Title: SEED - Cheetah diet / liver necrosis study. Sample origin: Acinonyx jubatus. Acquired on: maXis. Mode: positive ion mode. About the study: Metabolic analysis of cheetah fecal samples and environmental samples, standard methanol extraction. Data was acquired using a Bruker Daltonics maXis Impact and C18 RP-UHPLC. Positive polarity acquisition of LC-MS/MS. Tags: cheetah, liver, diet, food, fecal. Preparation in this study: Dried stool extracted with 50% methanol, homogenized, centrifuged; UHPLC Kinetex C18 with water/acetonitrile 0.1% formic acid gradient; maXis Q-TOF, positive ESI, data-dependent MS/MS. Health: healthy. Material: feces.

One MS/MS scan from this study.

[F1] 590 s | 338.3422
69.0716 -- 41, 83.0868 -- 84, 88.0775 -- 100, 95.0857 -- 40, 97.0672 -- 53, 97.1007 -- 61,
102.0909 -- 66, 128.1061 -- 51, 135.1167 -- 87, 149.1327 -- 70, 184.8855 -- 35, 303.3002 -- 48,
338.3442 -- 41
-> Ion formula C22H44NO+; adduct and structure open. This scan alone may not settle the call.
